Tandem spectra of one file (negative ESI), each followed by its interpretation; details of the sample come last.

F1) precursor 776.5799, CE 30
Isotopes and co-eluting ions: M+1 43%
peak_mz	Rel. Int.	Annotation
776.5684	9.2
588.9116	6.9
329.9475	5.8
303.2272	7.6
302.2199	7.5
301.2179	11.4	C20H29O2-
295.0206	6.6
281.2484	100.0	C18H33O2-
121.1035	5.7
Assignment: A weak lead: PC O-33:1, C41H82NO7P, [M+HCOO]-. (p = 0.63). Elutes at 13.8 min.

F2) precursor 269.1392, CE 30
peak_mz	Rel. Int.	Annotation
127.0762	100.0	C7H11O2-
116.9553	93.1
Assignment: Composition C14H21O5-; not identified further. A better scan would help confirm this. (p = 0.94) The spectrum may be mixed. Elutes at 13.8 min.

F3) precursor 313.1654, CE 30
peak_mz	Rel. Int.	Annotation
313.1662	25.2	C16H25O6- precursor
295.2305	13.8
255.1991	15.6
193.9202	15.6
143.0719	17.8	C7H11O3-
91.0223	36.6
87.0087	27.6	C3H3O3-
67.9576	15.2
59.0137	100.0	C2H3O2-
57.0345	20.8	C3H5O-
Assignment: Ion formula probably C16H25O6-. A better scan would help confirm this. (p = 0.83) The spectrum may be mixed. Elutes at 13.8 min.

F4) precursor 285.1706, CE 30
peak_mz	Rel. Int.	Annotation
285.1712	44.4	C15H25O5- precursor
241.1112	25.7
150.8161	24.2
87.9285	32.1
87.0088	46.5	C3H3O3-
59.0138	100.0	C2H3O2-
Assignment: Ion formula probably C15H25O5-. (p = 0.64) The spectrum may be mixed. Elutes at 13.8 min.

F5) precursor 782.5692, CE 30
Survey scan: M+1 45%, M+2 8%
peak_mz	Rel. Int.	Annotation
782.5722	54.5	C44H81NO8P- precursor
518.3301	8.0
494.9551	4.4
470.3820	4.8
463.8971	4.8
403.2609	100.0	C21H40O5P-
305.2500	19.7
281.2482	54.6	C18H33O2-
279.2333	24.0	C18H31O2-
Assignment: C44H81NO8P-; most likely C44H82NO8P as [M-H]-. No structure assigned. Class: Glycerophospholipids. (p = 0.94). Elutes at 13.8 min.

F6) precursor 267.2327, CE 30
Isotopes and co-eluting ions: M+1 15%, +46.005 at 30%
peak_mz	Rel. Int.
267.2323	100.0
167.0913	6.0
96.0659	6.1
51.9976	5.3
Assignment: Composition C17H31O2-; not identified further. Possibly formed in the source. Elutes at 13.8 min.

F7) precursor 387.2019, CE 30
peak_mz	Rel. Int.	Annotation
387.2032	39.0	C19H31O8- precursor
173.9995	18.9
73.0294	18.7	C3H5O2-
63.0611	17.9
59.0138	100.0	C2H3O2-
Assignment: Ion formula probably C19H31O8-. (p = 0.88) The spectrum may be mixed. Elutes at 13.8 min.

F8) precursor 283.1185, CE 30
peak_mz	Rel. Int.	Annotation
239.2044	78.3
83.0503	100.0	C5H7O-
Assignment: Ion formula probably C14H19O6-. A better scan would help confirm this. (p = 0.75) The spectrum may be mixed. Elutes at 13.8 min.

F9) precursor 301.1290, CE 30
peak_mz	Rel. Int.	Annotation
142.0160	19.1
87.0084	22.1	C3H3O3-
74.0524	17.9
59.0137	100.0	C2H3O2-
54.9164	20.8
Assignment: Ion formula probably C14H21O7-. (p = 0.80) The spectrum may be mixed. Elutes at 13.8 min.

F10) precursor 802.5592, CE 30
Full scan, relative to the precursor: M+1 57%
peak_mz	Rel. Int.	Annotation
802.5630	22.2	C43H81NO10P- precursor
283.2642	30.0	C18H35O2-
282.2531	7.3
281.2852	8.7	C19H37O-
281.2484	100.0	C18H33O2-
144.1389	5.4	C8H18NO-
Assignment: Ion formula probably C43H81NO10P-. Class: Glycerophospholipids. (p = 0.67). Elutes at 13.8 min.
Ranked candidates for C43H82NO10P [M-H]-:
- CCCCCCCCC=CCCCCCCCC(=O)OC(COC(=O)CCCCCCCCCCCCCCCCC)COP(=O)(O)OCCNCC(=O)O: 0.07
- CCCCCCCCC=CCCCCCCCC(=O)OCC(COP(=O)(O)OCC(N)(CO)CO)OC(=O)CCCCCCCC=CCCCCCCCC: 0.05
- other: 0.88

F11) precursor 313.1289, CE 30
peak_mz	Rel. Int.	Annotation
91.0222	29.2
87.0085	32.2	C3H3O3-
59.0138	100.0	C2H3O2-
Assignment: Ion formula probably C15H21O7-. A better scan would help confirm this. (p = 0.87) The spectrum may be mixed. Elutes at 13.8 min.

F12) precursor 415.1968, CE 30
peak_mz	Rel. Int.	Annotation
213.1453	12.3
143.0710	15.7	C7H11O3-
87.0088	31.6	C3H3O3-
59.0138	100.0	C2H3O2-
Assignment: Ion formula probably C20H31O9-. (p = 0.71) The spectrum may be mixed. Elutes at 13.8 min.

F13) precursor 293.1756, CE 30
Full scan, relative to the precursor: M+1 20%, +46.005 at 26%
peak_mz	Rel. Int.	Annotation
293.1764	42.3	C17H25O4- precursor
249.1848	22.5
193.1593	100.0	C13H21O-
77.9237	18.6
Assignment: C17H25O4-; most likely C17H26O4 as [M-H]-. No structure assigned. (p = 0.89). Elutes at 13.8 min.

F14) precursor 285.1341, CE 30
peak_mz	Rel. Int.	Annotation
196.0816	36.5
126.0147	32.0
109.1083	29.2
107.8987	29.2
87.0086	32.4	C3H3O3-
59.0138	100.0	C2H3O2-
Assignment: Ion formula probably C14H21O6-. (p = 0.59) The spectrum may be mixed. Elutes at 13.8 min.

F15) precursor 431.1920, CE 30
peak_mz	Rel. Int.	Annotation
198.0019	23.0
142.0429	20.2	C10H6O-•
113.0611	18.7	C6H9O2-
87.0085	26.7	C3H3O3-
59.0137	100.0	C2H3O2-
Assignment: Ion formula probably C20H31O10-. (p = 0.85) The spectrum may be mixed. Elutes at 13.8 min.

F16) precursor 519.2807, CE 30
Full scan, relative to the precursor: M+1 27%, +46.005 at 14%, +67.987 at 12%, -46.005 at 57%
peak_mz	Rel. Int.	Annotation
113.0605	33.1	C6H9O2-
106.8510	29.8
99.0460	30.0	C5H7O2-
97.0663	38.6	C6H9O-
59.0137	100.0	C2H3O2-
Assignment: Ion formula probably C25H43O11-. Another ion of the same compound would help confirm this. (p = 0.65). Elutes at 13.8 min.

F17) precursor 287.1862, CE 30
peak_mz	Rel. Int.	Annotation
227.9738	15.1
203.9739	12.5
185.9624	5.8
99.0449	4.5	C5H7O2-
89.9359	4.5
87.0090	6.1	C3H3O3-
59.0138	100.0	C2H3O2-
Assignment: Ion formula probably C15H27O5-. Another ion of the same compound would help confirm this. (p = 0.69) The spectrum may be mixed. Elutes at 13.8 min.

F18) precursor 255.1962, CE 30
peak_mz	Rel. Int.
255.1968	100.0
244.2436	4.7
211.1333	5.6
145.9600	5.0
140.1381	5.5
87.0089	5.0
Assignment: Ion formula probably C15H27O3-. The spectrum may be mixed. Elutes at 13.8 min.

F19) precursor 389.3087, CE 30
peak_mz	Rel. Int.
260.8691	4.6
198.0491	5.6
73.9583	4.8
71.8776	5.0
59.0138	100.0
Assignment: Candidate ion formulas, none certain: C22H45O3S-, score 0.18. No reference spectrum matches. The spectrum may be mixed. Elutes at 13.8 min.

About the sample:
Species: Caenorhabditis elegans
Mass spectrometer: Thermo Orbitrap ID-X Tribrid
Sample metadata: material: whole worms (day 1 adults); medium: NGM plates with OP50, 51 mM NaCl; method: negative mode lipidomics, C18; genotype: wild type; time: day 1 adult; sample source: C.Elegans tissue
Data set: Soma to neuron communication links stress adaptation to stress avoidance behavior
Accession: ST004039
